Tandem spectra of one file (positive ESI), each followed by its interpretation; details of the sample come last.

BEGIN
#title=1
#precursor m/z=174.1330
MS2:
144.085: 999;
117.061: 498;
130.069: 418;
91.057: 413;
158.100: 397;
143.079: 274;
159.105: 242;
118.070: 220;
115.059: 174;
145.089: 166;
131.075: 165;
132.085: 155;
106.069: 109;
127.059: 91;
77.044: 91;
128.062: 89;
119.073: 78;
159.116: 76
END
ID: Precursor loses C3H6 to 132.085, C4H8 to 118.070, C3H9N to 115.059, C5H8 to 106.069. Formula candidates: C9H20NS+ (49% of fragment height). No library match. Observed at 724 s.

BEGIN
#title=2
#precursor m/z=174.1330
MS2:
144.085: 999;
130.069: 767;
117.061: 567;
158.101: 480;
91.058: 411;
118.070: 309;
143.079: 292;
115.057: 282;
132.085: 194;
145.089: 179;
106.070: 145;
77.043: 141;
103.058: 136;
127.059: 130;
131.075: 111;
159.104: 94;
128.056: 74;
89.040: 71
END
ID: Precursor loses C3H6 to 132.085, C4H8 to 118.070, C5H8 to 106.070. No formula scored well. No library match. Observed at 725 s.

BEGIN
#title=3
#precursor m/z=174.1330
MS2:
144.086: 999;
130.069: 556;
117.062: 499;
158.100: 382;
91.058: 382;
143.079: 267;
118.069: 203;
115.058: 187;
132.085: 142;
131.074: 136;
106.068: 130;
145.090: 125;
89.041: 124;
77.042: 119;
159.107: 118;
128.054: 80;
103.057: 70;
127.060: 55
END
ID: Precursor loses C3H6 to 132.085, C4H8 to 118.069, C3H9N to 115.058. No formula scored well. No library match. Observed at 726 s.

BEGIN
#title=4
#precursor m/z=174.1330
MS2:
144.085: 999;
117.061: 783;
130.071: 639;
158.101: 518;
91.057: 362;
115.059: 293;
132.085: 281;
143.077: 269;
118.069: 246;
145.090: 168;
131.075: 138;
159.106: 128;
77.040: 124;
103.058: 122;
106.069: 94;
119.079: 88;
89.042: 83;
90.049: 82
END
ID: Precursor loses C3H6 to 132.085, C3H9N to 115.059. No formula scored well. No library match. Observed at 726 s.

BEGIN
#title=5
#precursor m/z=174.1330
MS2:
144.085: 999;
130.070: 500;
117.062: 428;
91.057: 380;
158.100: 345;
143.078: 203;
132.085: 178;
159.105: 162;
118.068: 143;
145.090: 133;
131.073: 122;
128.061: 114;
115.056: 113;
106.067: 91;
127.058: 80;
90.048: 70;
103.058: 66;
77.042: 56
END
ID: Precursor loses C3H6 to 132.085. No formula scored well. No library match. Observed at 727 s.

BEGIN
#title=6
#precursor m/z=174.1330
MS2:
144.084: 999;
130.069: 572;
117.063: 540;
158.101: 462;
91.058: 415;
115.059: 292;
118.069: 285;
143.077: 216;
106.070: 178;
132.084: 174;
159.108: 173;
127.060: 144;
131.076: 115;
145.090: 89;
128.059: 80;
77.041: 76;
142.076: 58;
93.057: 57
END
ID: Precursor loses C3H9N to 115.059, C5H8 to 106.070. No formula scored well. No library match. Observed at 727 s.

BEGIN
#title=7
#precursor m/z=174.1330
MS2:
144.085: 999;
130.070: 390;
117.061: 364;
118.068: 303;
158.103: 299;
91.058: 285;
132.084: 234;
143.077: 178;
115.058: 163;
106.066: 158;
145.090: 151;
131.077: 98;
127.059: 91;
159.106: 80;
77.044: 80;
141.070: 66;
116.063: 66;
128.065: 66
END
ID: Precursor loses C3H9N to 115.058. Formula candidates: C9H20NS+ (55% of fragment height). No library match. Observed at 728 s.

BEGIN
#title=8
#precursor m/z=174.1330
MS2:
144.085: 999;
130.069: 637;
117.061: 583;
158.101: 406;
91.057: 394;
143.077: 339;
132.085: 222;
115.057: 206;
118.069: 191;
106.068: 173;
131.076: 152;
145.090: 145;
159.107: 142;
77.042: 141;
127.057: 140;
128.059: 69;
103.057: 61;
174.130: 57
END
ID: Precursor loses C3H6 to 132.085, C4H8 to 118.069. Formula candidates: C9H20NS+ (57% of fragment height). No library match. Observed at 739 s.

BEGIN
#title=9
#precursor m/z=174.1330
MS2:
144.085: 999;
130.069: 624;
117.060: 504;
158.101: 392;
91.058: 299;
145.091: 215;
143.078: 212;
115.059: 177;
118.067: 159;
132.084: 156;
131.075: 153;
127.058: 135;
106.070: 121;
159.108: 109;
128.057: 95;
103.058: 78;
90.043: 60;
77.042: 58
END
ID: Precursor loses C3H6 to 132.084, C3H9N to 115.059, C5H8 to 106.070. No formula scored well. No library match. Observed at 740 s.

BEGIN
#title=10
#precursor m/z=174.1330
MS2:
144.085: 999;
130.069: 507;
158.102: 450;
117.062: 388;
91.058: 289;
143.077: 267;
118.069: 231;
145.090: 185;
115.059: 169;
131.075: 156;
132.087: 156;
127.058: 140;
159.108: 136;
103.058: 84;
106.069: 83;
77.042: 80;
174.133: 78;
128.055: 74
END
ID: Precursor loses C3H6 to 132.087, C4H8 to 118.069, C3H9N to 115.059. Formula candidates: C9H20NS+ (76% of fragment height). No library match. Observed at 740 s.

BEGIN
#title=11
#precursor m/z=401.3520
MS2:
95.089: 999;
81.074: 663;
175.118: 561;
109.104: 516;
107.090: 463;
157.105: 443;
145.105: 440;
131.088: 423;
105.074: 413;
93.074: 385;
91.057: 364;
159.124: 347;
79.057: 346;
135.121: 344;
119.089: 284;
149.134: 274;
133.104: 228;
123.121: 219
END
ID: By mass alone: 149.134 C11H17+. No formula scored well. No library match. Observed at 750 s.

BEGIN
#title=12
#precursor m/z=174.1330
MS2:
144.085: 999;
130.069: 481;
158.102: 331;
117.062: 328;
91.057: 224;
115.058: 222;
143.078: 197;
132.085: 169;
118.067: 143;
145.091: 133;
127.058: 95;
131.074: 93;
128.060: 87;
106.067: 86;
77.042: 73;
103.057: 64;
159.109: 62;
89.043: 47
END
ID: Precursor loses C3H6 to 132.085, C3H9N to 115.058. Formula candidates: C9H20NS+ (62% of fragment height). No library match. Observed at 758 s.

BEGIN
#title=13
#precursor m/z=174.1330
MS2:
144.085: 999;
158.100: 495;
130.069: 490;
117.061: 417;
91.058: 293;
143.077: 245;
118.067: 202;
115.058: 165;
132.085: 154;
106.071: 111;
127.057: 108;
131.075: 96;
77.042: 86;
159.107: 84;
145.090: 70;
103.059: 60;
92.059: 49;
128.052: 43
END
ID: Precursor loses C3H6 to 132.085, C3H9N to 115.058, C5H8 to 106.071. Formula candidates: C9H20NS+ (71% of fragment height). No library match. Observed at 760 s.

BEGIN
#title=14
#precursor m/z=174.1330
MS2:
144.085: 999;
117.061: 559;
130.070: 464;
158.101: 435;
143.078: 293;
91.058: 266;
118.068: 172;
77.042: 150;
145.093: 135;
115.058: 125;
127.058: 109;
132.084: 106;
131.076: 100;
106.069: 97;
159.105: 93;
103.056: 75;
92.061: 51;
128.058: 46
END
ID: Formula candidates: C9H20NS+ (56% of fragment height). Top candidate: [M+H]+ of C9H19NS. Assuming C9H20NS+: assigned ions: 158.101 C8H16NS+, 144.085 C7H14NS+, 130.070 C6H12NS+, 115.058 C6H11S+, 106.069 C4H12NS+, 91.058 C4H11S+, 77.042 C3H9S+. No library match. Observed at 760 s.

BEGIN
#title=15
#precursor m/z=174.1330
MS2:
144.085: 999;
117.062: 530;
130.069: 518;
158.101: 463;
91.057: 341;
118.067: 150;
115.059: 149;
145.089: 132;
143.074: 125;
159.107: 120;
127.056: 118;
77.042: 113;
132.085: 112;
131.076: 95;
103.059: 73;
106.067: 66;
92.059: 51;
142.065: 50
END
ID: Precursor loses C3H6 to 132.085, C3H9N to 115.059. Formula candidates: C9H20NS+ (56% of fragment height). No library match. Observed at 763 s.

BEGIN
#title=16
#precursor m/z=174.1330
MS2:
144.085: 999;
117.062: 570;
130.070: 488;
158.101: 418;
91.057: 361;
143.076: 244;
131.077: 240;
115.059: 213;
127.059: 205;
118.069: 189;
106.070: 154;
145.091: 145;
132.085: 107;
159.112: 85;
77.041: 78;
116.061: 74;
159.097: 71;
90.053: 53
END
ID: Precursor loses C3H6 to 132.085, C4H8 to 118.069, C3H9N to 115.059, C5H8 to 106.070. No formula scored well. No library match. Observed at 764 s.

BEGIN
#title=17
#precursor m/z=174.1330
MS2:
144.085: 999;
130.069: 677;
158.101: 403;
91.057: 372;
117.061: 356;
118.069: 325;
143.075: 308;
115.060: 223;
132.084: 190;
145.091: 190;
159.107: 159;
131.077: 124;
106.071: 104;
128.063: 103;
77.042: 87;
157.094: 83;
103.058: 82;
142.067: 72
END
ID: Precursor loses C3H9N to 115.060. Formula candidates: C9H20NS+ (50% of fragment height). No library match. Observed at 765 s.

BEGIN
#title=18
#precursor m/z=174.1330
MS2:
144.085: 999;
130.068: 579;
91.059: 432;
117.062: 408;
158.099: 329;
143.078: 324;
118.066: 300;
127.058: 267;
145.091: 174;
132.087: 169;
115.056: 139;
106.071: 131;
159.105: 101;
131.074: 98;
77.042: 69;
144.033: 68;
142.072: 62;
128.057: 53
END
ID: Precursor loses C5H8 to 106.071. No formula scored well. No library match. Observed at 765 s.

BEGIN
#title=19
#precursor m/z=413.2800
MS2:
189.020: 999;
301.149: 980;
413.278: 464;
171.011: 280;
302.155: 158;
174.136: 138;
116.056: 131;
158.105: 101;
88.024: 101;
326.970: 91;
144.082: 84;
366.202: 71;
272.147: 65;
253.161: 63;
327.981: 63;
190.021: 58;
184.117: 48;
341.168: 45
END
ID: By mass alone: 174.136 C6H16N5O+, 144.082 C10H10N+. No formula scored well. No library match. Observed at 768 s.

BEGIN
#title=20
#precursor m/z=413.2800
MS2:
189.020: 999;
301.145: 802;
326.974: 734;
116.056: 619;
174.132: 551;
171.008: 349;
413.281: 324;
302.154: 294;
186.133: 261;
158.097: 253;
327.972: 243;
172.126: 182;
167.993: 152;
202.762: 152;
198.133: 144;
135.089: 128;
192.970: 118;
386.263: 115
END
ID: Best ion formula, uncertain: C23H38N2NaO3+. Observed at 772 s.

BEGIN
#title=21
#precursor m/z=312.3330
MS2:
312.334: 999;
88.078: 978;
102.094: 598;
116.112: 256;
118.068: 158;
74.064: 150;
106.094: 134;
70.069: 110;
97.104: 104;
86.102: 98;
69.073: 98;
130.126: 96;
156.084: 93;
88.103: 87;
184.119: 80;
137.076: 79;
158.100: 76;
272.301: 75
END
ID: No formula scored well. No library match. Observed at 777 s.

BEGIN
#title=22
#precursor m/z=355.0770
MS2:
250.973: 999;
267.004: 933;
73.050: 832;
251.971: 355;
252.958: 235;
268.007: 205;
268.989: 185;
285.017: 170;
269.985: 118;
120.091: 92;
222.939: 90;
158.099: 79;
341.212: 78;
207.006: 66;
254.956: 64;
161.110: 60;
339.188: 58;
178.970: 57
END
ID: Reads as inorganic or metal-containing ion. Estimated probability 0.80. Observed at 786 s.

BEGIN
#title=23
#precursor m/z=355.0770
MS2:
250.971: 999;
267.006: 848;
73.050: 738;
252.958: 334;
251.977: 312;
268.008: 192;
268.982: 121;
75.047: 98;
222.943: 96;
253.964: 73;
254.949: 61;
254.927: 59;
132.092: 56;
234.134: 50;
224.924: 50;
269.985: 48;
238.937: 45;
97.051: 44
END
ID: Reads as inorganic or metal-containing ion. Estimated probability 0.80. Observed at 786 s.

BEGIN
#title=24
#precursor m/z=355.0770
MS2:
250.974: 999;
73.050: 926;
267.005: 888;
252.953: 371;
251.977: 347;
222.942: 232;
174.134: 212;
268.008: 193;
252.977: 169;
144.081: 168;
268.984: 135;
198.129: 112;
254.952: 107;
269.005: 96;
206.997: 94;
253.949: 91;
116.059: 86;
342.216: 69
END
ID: Reads as inorganic or metal-containing ion. Estimated probability 0.80. Observed at 786 s.

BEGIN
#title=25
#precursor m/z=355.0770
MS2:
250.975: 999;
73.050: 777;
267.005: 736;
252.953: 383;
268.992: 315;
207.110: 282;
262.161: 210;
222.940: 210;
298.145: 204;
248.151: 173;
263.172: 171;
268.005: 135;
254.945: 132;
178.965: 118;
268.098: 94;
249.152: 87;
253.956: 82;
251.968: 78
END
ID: Reads as inorganic or metal-containing ion. This scan alone may not settle the call. Estimated probability 0.78. Observed at 788 s.

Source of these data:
Organism: Gaeumannomyces graminis
Mass spectrometer: Xevo G2 Q-Tof
Preparation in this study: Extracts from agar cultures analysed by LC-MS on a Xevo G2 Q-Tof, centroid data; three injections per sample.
Title: Cocultivos B. velezensis contra patogenos B. glumae, G. graminis y R. solani
MassIVE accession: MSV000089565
